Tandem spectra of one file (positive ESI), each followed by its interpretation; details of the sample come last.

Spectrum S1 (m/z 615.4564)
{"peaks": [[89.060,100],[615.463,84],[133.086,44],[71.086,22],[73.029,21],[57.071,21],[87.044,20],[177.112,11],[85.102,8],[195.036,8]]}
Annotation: Formula candidates: C33H63N2O8+ 0.16. By mass alone: 133.086 C6H13O3+, 89.060 C4H9O2+, 87.044 C4H7O2+, 85.102 C6H13+, 73.029 C3H5O2+, 71.086 C5H11+. Often a marker: 133.086 (polyethylene glycol unit), 89.060 (polyethylene glycol unit); isomers are possible. It comes off at 383 s.

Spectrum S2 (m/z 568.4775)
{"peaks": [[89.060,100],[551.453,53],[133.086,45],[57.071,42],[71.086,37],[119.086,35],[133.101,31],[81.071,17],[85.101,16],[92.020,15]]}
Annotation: C30H66NO8+; most likely C30H62O8 as [M+NH4]+. No structure assigned. This scan alone may not settle the call. Estimated probability 0.72. It comes off at 382 s.
Annotated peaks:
57.071: C4H9+
71.086: C5H11+
81.071: C6H9+
85.101: C6H13+
119.086: C9H11+
133.101: C10H13+
551.453: C30H63O8+ (NH3 lost)
Structure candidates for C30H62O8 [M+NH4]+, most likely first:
CCCCCCCCCCCCCCCCOCCOCCOCCOCCOCCOCCOCCO, p=0.39
other, p=0.61

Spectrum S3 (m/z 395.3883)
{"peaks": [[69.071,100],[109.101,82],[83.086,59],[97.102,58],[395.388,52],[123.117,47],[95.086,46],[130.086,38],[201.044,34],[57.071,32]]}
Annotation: By mass alone: 130.086 C6H12NO2+, 123.117 C9H15+, 109.101 C8H13+, 97.102 C7H13+, 95.086 C7H11+, 83.086 C6H11+, 69.071 C5H9+. It comes off at 384 s.

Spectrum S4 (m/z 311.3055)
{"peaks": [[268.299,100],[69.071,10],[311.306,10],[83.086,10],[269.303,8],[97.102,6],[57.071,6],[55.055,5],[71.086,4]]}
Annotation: The ion is C19H39N2O+. It comes off at 400 s.

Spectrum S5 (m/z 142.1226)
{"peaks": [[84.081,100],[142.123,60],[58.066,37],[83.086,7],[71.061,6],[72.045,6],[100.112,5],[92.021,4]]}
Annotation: C8H16NO+; most likely C8H15NO as [M+H]+. No structure assigned. Estimated probability 0.72. It comes off at 398 s.
Annotated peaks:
58.066: C3H8N+ (C5H8O lost)
72.045: C3H6NO+ (C5H10 lost)
83.086: C6H11+ (C2H5NO lost)
84.081: C5H10N+ (C3H6O lost)
100.112: C6H14N+ (C2H2O lost)
142.123: C8H16NO+ precursor

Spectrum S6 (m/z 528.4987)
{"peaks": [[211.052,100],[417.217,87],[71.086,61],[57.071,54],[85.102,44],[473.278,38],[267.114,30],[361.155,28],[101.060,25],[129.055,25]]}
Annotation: C32H66NO4+; most likely C32H62O4 as [M+NH4]+. No structure assigned. Much of the strong signal is not assigned to this ion. It comes off at 383 s.

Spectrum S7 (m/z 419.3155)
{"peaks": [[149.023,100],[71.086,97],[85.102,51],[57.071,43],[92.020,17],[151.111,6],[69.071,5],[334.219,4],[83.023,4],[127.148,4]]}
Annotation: C26H43O4+; most likely C26H42O4 as [M+H]+. No structure assigned. Estimated probability 0.96. It comes off at 402 s.
Annotated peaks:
57.071: C4H9+
69.071: C5H9+
71.086: C5H11+
85.102: C6H13+
149.023: C8H5O3+
Structure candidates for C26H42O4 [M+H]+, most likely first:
Diisononyl phthalate, CC(C)CCCCCCOC(=O)c1ccccc1C(=O)OCCCCCCC(C)C, p=0.30
Bis(3,5,5-trimethylhexyl) phthalate, CC(CCOC(=O)c1ccccc1C(=O)OCCC(C)CC(C)(C)C)CC(C)(C)C, p=0.05
bis(2,4-dimethylheptyl) benzene-1,2-dicarboxylate, CCCC(C)CC(C)COC(=O)c1ccccc1C(=O)OCC(C)CC(C)CCC, p=0.03
other, p=0.62

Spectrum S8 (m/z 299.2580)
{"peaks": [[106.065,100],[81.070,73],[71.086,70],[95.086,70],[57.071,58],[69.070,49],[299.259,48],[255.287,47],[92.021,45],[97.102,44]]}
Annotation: The ion is C18H35O3+. Estimated probability 1.00. It comes off at 386 s.
Annotated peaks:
57.071: C4H9+
69.070: C5H9+
71.086: C5H11+
81.070: C6H9+
95.086: C7H11+
97.102: C7H13+
299.259: C18H35O3+ precursor
Structure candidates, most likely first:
FA 18:1+1O, CCCCCCCCC1OC1CCCCCCCC(=O)O as [M+H]+, p=0.25
9,10-Dihydroxystearic acid, CCCCCCCCC(O)C(O)CCCCCCCC(=O)O as [M+H-H2O]+, p=0.05
other, p=0.70

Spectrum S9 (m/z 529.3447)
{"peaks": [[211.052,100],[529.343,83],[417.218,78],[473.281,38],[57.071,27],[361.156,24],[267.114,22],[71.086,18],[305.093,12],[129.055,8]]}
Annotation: By mass alone: 129.055 C6H9O3+, 71.086 C5H11+. It comes off at 385 s.

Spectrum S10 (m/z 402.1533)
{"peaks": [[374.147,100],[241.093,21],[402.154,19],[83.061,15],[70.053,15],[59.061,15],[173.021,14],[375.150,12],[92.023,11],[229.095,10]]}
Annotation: Formula candidates: C15H22ClN9NaO+ 0.35. By mass alone: 83.061 C4H7N2+. It comes off at 392 s.

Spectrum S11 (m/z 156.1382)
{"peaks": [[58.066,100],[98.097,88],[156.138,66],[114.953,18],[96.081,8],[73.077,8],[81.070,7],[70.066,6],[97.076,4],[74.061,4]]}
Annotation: [M+H]+ of C9H17NO; best candidate, uncertain: Triacetonamine, CC1(C)CC(=O)CC(C)(C)N1. Estimated probability 0.66. It comes off at 390 s.
Annotated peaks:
58.066: C3H8N+ (C6H10O lost)
70.066: C4H8N+ (C5H10O lost)
74.061: C3H8NO+ (C6H10 lost)
81.070: C6H9+ (C3H9NO lost)
96.081: C6H10N+ (C3H8O lost)
98.097: C6H12N+ (C3H6O lost)
156.138: C9H18NO+ precursor
Structure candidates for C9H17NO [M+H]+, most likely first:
Triacetonamine, CC1(C)CC(=O)CC(C)(C)N1, p=0.66
other, p=0.34

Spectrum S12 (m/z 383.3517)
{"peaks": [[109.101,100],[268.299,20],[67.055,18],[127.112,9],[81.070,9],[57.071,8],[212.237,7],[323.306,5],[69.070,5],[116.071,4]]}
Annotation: C24H47O3+; most likely C24H46O3 as [M+H]+. No structure assigned. Estimated probability 0.88. It comes off at 395 s.
Annotated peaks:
57.071: C4H9+
67.055: C5H7+
69.070: C5H9+
81.070: C6H9+
109.101: C8H13+
127.112: C8H15O+

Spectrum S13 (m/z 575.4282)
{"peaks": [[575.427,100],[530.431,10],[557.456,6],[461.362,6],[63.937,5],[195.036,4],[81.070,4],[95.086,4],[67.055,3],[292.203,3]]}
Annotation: By mass alone: 95.086 C7H11+, 81.070 C6H9+, 67.055 C5H7+. It comes off at 403 s.

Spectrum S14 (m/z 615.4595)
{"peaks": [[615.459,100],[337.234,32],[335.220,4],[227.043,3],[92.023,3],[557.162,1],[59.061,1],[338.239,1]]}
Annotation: Best ion formula, uncertain: C36H64NaO6+. It comes off at 404 s.

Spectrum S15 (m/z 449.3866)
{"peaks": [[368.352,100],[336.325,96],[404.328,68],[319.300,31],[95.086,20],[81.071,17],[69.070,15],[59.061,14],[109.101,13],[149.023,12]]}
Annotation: By mass alone: 109.101 C8H13+, 95.086 C7H11+, 81.071 C6H9+, 69.070 C5H9+, 59.061 C2H7N2+. It comes off at 384 s.

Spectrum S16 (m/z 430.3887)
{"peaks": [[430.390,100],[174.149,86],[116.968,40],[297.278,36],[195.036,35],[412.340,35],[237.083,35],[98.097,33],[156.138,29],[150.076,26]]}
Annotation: C25H52NO4+; most likely C25H51NO4 as [M+H]+. No structure assigned. Estimated probability 0.78. It comes off at 394 s.
Annotated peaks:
98.097: C6H12N+
150.076: C5H12NO4+
156.138: C9H18NO+
174.149: C9H20NO2+
430.390: C25H52NO4+ precursor
Structure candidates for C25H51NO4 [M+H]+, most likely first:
CCCCCCCCCCCCCCCC(=O)OC(C)CN(CC(C)O)CC(C)O (in silico), p=0.17
other, p=0.83

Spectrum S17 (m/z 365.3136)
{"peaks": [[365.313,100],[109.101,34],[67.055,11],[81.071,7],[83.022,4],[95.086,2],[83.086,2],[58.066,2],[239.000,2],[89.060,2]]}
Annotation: By mass alone: 109.101 C8H13+, 95.086 C7H11+, 89.060 C4H9O2+, 83.086 C6H11+, 81.071 C6H9+, 67.055 C5H7+. It comes off at 397 s.

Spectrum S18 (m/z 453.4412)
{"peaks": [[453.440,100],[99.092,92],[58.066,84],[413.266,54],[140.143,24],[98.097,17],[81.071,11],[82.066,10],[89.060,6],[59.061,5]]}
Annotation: By mass alone: 140.143 C9H18N+, 99.092 C5H11N2+, 98.097 C6H12N+, 89.060 C4H9O2+, 82.066 C5H8N+, 81.071 C6H9+, 59.061 C2H7N2+. It comes off at 401 s.

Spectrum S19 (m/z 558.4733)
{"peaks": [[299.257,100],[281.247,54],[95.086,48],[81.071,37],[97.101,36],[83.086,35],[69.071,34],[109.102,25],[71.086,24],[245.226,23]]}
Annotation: Best ion formula, uncertain: C32H64NO6+. Estimated probability 0.50. It comes off at 384 s.
Annotated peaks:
69.071: C5H9+
71.086: C5H11+
81.071: C6H9+
83.086: C6H11+
95.086: C7H11+
97.101: C7H13+
109.102: C8H13+

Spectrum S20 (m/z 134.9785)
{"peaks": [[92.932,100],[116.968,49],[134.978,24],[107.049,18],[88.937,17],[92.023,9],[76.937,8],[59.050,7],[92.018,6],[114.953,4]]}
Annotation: Reads as inorganic or metal-containing ion. Estimated probability 0.80. It comes off at 396 s.

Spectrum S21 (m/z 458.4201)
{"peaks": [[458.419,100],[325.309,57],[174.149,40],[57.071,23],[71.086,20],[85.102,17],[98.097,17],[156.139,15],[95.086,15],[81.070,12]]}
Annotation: The ion is C27H56NO4+. Estimated probability 0.98. It comes off at 386 s.
Annotated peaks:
57.071: C4H9+
71.086: C5H11+
81.070: C6H9+
85.102: C6H13+
95.086: C7H11+
98.097: C6H12N+
156.139: C9H18NO+
174.149: C9H20NO2+
458.419: C27H56NO4+ precursor

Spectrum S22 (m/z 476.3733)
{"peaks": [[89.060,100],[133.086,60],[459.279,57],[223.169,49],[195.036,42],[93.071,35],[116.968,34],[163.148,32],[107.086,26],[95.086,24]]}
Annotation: Best ion formula, uncertain: C29H50NO4+. Estimated probability 0.74. It comes off at 394 s.
Annotated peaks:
93.071: C7H9+
95.086: C7H11+
107.086: C8H11+
163.148: C12H19+

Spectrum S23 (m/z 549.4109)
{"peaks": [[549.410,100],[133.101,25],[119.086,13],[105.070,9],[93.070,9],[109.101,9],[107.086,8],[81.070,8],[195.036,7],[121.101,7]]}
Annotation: Best ion formula, uncertain: C40H53O+. Estimated probability 0.66. It comes off at 384 s.
Annotated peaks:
81.070: C6H9+
93.070: C7H9+
105.070: C8H9+
107.086: C8H11+
109.101: C8H13+
119.086: C9H11+
121.101: C9H13+
133.101: C10H13+
549.410: C40H53O+ precursor

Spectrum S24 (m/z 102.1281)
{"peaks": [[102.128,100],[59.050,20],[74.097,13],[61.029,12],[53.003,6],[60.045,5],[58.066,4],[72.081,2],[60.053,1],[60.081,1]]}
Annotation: Best ion formula, uncertain: C6H16N+. It comes off at 396 s.

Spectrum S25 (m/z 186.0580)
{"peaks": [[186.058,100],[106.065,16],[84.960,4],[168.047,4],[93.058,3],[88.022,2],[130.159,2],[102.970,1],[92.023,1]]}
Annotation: Best ion formula, uncertain: C8H12NO2S+. Estimated probability 0.62. It comes off at 385 s.
Annotated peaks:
88.022: C3H6NS+ (C5H6O2 lost)
93.058: C6H7N+•
106.065: C7H8N+ (CH4O2S lost)
168.047: C8H10NOS+ (H2O lost)
186.058: C8H12NO2S+ precursor

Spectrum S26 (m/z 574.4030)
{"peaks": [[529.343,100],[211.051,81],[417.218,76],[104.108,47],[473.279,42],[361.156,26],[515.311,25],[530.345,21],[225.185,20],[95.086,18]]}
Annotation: By mass alone: 104.108 C5H14NO+, 95.086 C7H11+. Often a marker: 104.108 (choline); isomers are possible. It comes off at 386 s.

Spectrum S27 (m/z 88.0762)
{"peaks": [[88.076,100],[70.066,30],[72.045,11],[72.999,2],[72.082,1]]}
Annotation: C4H10NO+; most likely C4H9NO as [M+H]+. No structure assigned. Estimated probability 0.83. It comes off at 391 s.
Annotated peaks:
70.066: C4H8N+ (H2O lost)
72.045: C3H6NO+ (CH4 lost)
88.076: C4H10NO+ precursor

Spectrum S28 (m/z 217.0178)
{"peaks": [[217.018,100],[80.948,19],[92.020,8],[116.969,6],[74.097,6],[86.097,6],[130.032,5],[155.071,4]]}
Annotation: Reads as inorganic or metal-containing ion. This scan alone may not settle the call. Estimated probability 0.78. It comes off at 382 s.

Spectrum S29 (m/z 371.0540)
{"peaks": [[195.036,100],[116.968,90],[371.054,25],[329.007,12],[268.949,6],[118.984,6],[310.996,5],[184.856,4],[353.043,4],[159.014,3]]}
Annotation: Reads as metal adduct ion. Estimated probability 0.78. It comes off at 394 s.

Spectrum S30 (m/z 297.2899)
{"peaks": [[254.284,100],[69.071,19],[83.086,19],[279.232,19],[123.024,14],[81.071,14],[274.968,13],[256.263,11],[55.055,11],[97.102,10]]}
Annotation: Best ion formula, uncertain: C18H37N2O+. It comes off at 403 s.

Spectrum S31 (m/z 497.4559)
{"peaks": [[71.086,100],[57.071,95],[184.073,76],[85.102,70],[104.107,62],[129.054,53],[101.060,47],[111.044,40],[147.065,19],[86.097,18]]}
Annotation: By mass alone: 111.044 C6H7O2+, 104.107 C5H14NO+, 101.060 C5H9O2+, 86.097 C5H12N+, 85.102 C6H13+, 71.086 C5H11+. Often a marker: 104.107 (choline); isomers are possible. It comes off at 396 s.

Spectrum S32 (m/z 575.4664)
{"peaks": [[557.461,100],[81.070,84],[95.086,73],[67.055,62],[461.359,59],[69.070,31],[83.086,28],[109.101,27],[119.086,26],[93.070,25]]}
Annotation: The ion is C36H63O5+. Estimated probability 0.97. It comes off at 391 s.
Annotated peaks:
67.055: C5H7+
69.070: C5H9+
81.070: C6H9+
83.086: C6H11+
93.070: C7H9+
95.086: C7H11+
109.101: C8H13+
119.086: C9H11+

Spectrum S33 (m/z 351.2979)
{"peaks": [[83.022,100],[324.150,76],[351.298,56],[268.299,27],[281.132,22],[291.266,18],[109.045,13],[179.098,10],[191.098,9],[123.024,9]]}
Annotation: Unknown. It comes off at 385 s.

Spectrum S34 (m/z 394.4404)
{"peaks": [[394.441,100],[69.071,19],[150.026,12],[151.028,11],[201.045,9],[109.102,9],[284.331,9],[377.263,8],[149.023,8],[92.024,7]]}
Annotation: By mass alone: 109.102 C8H13+, 69.071 C5H9+. It comes off at 392 s.

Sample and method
Organism: Homo sapiens
MS platform: Q-Exactive MS
Study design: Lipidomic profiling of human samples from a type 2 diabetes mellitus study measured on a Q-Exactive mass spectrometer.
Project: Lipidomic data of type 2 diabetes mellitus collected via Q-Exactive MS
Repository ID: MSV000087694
